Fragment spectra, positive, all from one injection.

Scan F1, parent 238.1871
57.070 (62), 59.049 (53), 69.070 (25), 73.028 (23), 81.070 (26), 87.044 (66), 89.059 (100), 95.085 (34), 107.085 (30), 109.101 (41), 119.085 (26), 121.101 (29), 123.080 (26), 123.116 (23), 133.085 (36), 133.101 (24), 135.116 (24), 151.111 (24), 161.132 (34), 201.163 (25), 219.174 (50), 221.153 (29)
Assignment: C15H25O2+; most likely C15H24O2 as [M+H]+. No structure assigned. The selected precursor is its M+1 isotope peak. (p = 0.90). Observed at 0.9 min.

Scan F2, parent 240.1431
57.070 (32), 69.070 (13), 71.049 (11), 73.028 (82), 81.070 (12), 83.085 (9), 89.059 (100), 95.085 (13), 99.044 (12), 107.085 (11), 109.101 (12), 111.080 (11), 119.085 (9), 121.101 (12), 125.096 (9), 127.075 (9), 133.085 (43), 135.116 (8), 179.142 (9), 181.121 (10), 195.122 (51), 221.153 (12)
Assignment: [M+NH4]+ of C9H18O6; a weak lead is 2-[2-[2-(2-hydroxyethoxy)ethoxy]ethoxy]ethyl formate, O=COCCOCCOCCOCCO or something close to it. (p = 0.52). Observed at 1.2 min.
Fragment ions: 195.122: C8H19O5+; 133.085: C6H13O3+; 127.075: C7H11O2+; 125.096: C8H13O+; 111.080: C7H11O+; 109.101: C8H13+; 107.085: C8H11+; 99.044: C5H7O2+; 95.085: C7H11+; 89.059: C4H9O2+; 83.085: C6H11+; 81.070: C6H9+; 73.028: C3H5O2+; 71.049: C4H7O+; 69.070: C5H9+; 57.070: C4H9+
Possible structures for C9H18O6 [M+NH4]+ (probability): 2-[2-[2-(2-hydroxyethoxy)ethoxy]ethoxy]ethyl formate, O=COCCOCCOCCOCCO, p=0.29; something else, p=0.71

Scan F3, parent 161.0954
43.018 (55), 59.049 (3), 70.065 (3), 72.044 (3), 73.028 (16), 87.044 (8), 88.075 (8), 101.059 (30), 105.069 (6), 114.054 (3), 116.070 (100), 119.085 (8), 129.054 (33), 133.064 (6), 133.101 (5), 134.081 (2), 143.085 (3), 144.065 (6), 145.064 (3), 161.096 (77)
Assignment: Best ion formula, uncertain: C11H13O+. This spectrum alone may not be enough to confirm it. Much of the strong signal is not assigned to this ion. Observed at 1.1 min.

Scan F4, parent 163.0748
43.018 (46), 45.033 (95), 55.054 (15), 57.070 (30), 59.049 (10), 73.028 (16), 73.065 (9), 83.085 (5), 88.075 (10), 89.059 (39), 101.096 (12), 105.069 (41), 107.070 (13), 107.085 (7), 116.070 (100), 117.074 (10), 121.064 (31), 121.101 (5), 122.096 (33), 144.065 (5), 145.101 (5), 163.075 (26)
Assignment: C10H11O2+; most likely C10H10O2 as [M+H]+. No structure assigned. (p = 0.87). Observed at 1.4 min.
Fragment ions: 163.075: precursor; 121.064: C8H9O+; 107.085: C8H11+; 105.069: C8H9+; 73.028: C3H5O2+; 59.049: C3H7O+; 55.054: C4H7+; 45.033: C2H5O+; 43.018: C2H3O+

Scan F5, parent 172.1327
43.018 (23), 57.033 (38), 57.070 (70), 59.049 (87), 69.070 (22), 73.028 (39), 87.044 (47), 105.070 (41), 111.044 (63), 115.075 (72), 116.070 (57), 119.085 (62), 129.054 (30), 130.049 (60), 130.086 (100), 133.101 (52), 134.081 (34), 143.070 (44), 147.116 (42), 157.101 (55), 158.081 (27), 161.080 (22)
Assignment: The ion is C9H18NO2+. A better scan would help confirm this. (p = 0.98). Observed at 0.9 min.
Fragment ions: 119.085: C9H11+; 115.075: C6H11O2+; 105.070: C8H9+; 87.044: C4H7O2+; 73.028: C3H5O2+; 69.070: C5H9+; 59.049: C3H7O+; 57.070: C4H9+; 57.033: C3H5O+; 43.018: C2H3O+

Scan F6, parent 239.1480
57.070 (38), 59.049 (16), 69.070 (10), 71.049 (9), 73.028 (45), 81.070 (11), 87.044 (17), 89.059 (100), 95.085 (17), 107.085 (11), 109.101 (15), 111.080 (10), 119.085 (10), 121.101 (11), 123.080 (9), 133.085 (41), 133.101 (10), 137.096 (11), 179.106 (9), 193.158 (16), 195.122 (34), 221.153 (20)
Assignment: Likely pentaethylene glycol, OCCOCCOCCOCCOCCO (C10H22O6, [M+H]+). (p = 0.75). Observed at 1.4 min.
Fragment ions: 195.122: C8H19O5+; 137.096: C9H13O+; 133.085: C6H13O3+ (*CCOCCOCCO); 123.080: C8H11O+; 121.101: C9H13+; 119.085: C9H11+; 111.080: C7H11O+; 109.101: C8H13+; 107.085: C8H11+; 95.085: C7H11+; 89.059: C4H9O2+ (*CCOCCO); 87.044: C4H7O2+; 81.070: C6H9+; 73.028: C3H5O2+; 71.049: C4H7O+; 69.070: C5H9+; 59.049: C3H7O+; 57.070: C4H9+
Possible structures for C10H22O6 [M+H]+ (probability): pentaethylene glycol, OCCOCCOCCOCCOCCO, p=0.75; something else, p=0.25

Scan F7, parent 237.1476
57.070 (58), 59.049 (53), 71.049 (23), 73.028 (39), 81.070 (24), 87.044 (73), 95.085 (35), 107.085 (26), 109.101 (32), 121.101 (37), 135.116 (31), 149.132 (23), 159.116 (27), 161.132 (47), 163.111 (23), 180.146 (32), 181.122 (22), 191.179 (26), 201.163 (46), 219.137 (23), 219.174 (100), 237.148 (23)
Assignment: C14H21O3+; most likely C14H20O3 as [M+H]+. No structure assigned. (p = 0.95). Observed at 1.4 min.
Fragment ions: 237.148: precursor; 219.137: C14H19O2+; 181.122: C11H17O2+; 163.111: C11H15O+; 161.132: C12H17+; 159.116: C12H15+; 149.132: C11H17+; 135.116: C10H15+; 121.101: C9H13+; 109.101: C8H13+; 107.085: C8H11+; 95.085: C7H11+; 87.044: C4H7O2+; 81.070: C6H9+; 73.028: C3H5O2+; 71.049: C4H7O+; 59.049: C3H7O+; 57.070: C4H9+

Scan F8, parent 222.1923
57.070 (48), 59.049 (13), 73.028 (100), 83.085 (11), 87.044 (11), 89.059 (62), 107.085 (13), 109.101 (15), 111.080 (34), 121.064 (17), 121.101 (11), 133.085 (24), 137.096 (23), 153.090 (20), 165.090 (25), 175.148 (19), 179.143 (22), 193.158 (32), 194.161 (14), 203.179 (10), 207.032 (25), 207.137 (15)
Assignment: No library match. No confident formula. Low-mass fragments fit 83.085 C6H11+, 57.070 C4H9+. Observed at 1.5 min.

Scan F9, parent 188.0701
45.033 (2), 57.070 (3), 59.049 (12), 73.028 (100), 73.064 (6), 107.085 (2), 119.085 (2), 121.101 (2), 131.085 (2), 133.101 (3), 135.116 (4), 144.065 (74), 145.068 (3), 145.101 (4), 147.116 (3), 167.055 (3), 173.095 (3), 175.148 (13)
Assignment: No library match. No confident formula. Observed at 1.4 min.

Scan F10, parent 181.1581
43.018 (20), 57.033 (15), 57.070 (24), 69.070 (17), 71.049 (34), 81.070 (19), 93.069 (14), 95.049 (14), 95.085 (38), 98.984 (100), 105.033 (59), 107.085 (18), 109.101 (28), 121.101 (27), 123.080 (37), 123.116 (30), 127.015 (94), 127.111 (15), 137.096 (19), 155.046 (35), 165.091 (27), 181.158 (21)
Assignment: C12H21O+; most likely C12H20O as [M+H]+. No structure assigned. (p = 0.86). Observed at 1.0 min.
Fragment ions: 181.158: precursor; 137.096: C9H13O+; 127.111: C8H15O+; 123.116: C9H15+; 123.080: C8H11O+; 121.101: C9H13+; 109.101: C8H13+; 107.085: C8H11+; 95.085: C7H11+; 95.049: C6H7O+; 93.069: C7H9+; 81.070: C6H9+; 71.049: C4H7O+; 69.070: C5H9+; 57.070: C4H9+; 57.033: C3H5O+; 43.018: C2H3O+

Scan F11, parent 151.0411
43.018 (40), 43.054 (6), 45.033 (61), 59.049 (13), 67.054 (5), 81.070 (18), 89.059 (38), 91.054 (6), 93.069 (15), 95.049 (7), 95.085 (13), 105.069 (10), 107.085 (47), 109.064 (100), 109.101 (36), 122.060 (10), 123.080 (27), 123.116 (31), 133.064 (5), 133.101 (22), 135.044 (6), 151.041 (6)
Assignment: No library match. No confident formula. Low-mass fragments fit 89.059 C4H9O2+, 59.049 C3H7O+, 45.033 C2H5O+, 43.054 C3H7+, 43.018 C2H3O+. Observed at 1.1 min.

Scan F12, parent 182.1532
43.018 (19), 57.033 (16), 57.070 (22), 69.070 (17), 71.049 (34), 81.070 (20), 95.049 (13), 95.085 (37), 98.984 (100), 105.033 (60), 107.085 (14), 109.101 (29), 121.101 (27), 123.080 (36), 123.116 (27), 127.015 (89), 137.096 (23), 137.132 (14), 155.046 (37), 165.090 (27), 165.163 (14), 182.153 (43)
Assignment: C11H20NO+; most likely C11H16O as [M+NH4]+. No structure assigned. (p = 0.87). Observed at 1.1 min.
Fragment ions: 182.153: precursor; 137.132: C10H17+; 137.096: C9H13O+; 123.116: C9H15+; 123.080: C8H11O+; 121.101: C9H13+; 109.101: C8H13+; 107.085: C8H11+; 95.085: C7H11+; 95.049: C6H7O+; 81.070: C6H9+; 71.049: C4H7O+; 69.070: C5H9+; 57.070: C4H9+; 57.033: C3H5O+; 43.018: C2H3O+

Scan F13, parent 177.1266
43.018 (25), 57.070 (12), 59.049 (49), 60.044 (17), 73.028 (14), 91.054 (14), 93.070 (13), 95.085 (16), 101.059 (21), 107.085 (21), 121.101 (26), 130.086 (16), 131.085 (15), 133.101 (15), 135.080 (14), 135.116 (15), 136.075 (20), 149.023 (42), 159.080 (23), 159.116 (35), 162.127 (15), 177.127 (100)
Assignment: C12H17O+; most likely C12H16O as [M+H]+. No structure assigned. (p = 0.75). Observed at 1.4 min.
Fragment ions: 177.127: precursor; 159.116: C12H15+; 135.116: C10H15+; 135.080: C9H11O+; 133.101: C10H13+; 131.085: C10H11+; 121.101: C9H13+; 107.085: C8H11+; 95.085: C7H11+; 93.070: C7H9+; 91.054: C7H7+; 59.049: C3H7O+; 57.070: C4H9+; 43.018: C2H3O+

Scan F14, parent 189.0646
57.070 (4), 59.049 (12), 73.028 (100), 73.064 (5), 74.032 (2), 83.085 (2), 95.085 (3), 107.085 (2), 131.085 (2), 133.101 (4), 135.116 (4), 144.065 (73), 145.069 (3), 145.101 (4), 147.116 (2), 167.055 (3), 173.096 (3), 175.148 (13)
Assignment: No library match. No confident formula. Low-mass fragments fit 144.065 C6H10NO3+, 73.064 C4H9O+, 73.028 C3H5O2+, 59.049 C3H7O+. Observed at 1.4 min.

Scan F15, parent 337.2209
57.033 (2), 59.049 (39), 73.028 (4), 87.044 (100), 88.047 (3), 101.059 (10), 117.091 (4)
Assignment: C16H33O7+; most likely C16H32O7 as [M+H]+. No structure assigned. (p = 0.88). Observed at 1.3 min.
Fragment ions: 117.091: C6H13O2+; 101.059: C5H9O2+; 87.044: C4H7O2+; 59.049: C3H7O+

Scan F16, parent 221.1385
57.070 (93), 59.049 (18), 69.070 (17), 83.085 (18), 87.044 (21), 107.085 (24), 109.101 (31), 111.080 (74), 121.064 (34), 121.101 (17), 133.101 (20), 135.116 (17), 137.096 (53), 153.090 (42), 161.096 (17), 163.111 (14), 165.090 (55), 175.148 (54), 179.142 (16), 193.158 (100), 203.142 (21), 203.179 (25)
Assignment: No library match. No confident formula. Low-mass fragments fit 165.090 C10H13O2+, 163.111 C11H15O+, 153.090 C9H13O2+, 87.044 C4H7O2+, 83.085 C6H11+, 69.070 C5H9+, 59.049 C3H7O+, 57.070 C4H9+. Observed at 1.1 min.

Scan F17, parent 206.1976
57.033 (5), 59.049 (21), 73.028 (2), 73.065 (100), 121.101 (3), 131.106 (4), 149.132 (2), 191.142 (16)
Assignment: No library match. No confident formula. Observed at 1.5 min.

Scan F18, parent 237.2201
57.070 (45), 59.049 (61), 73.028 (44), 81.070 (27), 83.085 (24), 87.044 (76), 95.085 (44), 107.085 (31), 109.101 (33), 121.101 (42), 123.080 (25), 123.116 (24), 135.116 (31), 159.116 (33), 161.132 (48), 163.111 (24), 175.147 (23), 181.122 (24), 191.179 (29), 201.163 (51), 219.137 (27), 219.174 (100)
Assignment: C16H29O+; most likely C16H28O as [M+H]+. No structure assigned. (p = 0.90). Observed at 1.5 min.
Fragment ions: 191.179: C14H23+; 175.147: C13H19+; 135.116: C10H15+; 123.116: C9H15+; 123.080: C8H11O+; 121.101: C9H13+; 109.101: C8H13+; 107.085: C8H11+; 95.085: C7H11+; 83.085: C6H11+; 81.070: C6H9+; 59.049: C3H7O+; 57.070: C4H9+

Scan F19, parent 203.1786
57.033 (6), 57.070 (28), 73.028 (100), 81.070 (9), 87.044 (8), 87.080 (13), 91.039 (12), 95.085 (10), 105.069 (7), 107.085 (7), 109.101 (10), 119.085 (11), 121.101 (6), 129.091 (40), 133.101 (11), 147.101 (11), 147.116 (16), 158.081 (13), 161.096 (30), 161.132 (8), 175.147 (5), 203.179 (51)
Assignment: Best ion formula, uncertain: C15H23+. Much of the strong signal is not assigned to this ion. Observed at 1.3 min.

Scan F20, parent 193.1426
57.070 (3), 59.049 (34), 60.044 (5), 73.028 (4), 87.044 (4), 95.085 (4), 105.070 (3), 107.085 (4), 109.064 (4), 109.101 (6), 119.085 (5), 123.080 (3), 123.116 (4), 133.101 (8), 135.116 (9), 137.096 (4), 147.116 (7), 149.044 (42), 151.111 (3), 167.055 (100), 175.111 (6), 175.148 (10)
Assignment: Best ion formula, uncertain: C9H21O4+. Much of the strong signal is not assigned to this ion. Observed at 1.0 min.

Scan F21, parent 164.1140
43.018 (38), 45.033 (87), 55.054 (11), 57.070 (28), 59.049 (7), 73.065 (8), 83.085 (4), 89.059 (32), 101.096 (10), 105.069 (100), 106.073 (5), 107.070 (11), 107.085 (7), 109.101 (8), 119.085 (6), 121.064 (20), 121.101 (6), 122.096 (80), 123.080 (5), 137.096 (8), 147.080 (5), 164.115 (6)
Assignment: Best ion formula, uncertain: C11H15O+. The selected precursor is its M+1 isotope peak. (p = 0.87). Observed at 1.1 min.

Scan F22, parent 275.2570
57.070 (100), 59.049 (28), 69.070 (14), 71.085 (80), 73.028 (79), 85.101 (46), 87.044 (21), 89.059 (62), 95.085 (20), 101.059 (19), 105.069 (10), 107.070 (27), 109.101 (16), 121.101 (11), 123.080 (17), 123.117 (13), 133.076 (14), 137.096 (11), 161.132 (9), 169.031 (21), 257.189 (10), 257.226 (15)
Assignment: Best ion formula, uncertain: C16H35O3+. This spectrum alone may not be enough to confirm it. (p = 0.73). Observed at 1.1 min.
Fragment ions: 123.117: C9H15+; 121.101: C9H13+; 109.101: C8H13+; 107.070: C4H11O3+; 101.059: C5H9O2+; 95.085: C7H11+; 87.044: C4H7O2+; 85.101: C6H13+; 73.028: C3H5O2+; 71.085: C5H11+; 69.070: C5H9+; 59.049: C3H7O+; 57.070: C4H9+
Possible structures for C16H34O3 [M+H]+ (probability): 2-(2-dodecoxyethoxy)ethanol, CCCCCCCCCCCCOCCOCCO, p=0.38; something else, p=0.62

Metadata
Source: Archangium primigenium
Mass spectrometer: Orbitrap Fusion
Sample metadata: method: Orbitrap Fusion
Dataset: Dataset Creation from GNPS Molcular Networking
